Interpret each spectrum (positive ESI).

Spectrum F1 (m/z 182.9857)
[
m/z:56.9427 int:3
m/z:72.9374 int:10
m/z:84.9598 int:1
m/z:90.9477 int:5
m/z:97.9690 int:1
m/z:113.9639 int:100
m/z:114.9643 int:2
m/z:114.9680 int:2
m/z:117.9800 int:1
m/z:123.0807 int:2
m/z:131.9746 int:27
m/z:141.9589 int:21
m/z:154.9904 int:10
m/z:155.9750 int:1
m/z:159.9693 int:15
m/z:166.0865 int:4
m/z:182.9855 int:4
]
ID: Reads as inorganic or metal-containing ion. It comes off at 11.5 min.

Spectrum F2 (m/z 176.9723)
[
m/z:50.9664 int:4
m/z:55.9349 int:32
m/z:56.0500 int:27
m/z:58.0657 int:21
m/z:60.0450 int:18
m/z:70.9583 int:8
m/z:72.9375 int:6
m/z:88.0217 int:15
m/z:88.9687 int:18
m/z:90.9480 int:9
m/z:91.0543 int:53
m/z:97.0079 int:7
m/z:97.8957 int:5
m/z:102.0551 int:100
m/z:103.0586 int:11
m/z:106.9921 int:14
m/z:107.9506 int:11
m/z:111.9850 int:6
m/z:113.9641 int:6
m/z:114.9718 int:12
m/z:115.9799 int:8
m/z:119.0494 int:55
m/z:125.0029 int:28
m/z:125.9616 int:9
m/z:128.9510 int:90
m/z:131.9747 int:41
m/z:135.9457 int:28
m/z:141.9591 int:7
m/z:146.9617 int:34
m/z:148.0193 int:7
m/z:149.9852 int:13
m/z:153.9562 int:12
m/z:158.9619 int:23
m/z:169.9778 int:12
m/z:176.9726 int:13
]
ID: Likely iron adduct ion: FeC3H7NO4+. It comes off at 11.6 min.

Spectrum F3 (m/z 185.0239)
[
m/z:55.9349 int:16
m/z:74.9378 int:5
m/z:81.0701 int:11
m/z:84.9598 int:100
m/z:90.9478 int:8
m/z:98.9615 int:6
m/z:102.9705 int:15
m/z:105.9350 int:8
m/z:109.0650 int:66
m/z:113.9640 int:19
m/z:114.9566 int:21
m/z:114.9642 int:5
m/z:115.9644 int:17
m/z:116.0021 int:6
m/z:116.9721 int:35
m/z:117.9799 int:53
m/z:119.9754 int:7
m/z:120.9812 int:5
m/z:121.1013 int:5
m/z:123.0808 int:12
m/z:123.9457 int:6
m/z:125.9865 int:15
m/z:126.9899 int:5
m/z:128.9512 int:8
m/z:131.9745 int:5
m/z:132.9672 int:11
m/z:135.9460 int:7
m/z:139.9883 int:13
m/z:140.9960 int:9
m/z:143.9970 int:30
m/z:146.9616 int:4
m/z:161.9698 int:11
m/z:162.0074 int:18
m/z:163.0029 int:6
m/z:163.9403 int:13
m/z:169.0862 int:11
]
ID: Reads as inorganic or metal-containing ion. A better scan would help confirm this. It comes off at 11.6 min.

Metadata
Source: Rattus norvegicus
Instrument: Q Exactive
Sex: male
Title: Nicotine Feeding Response Metabolomics
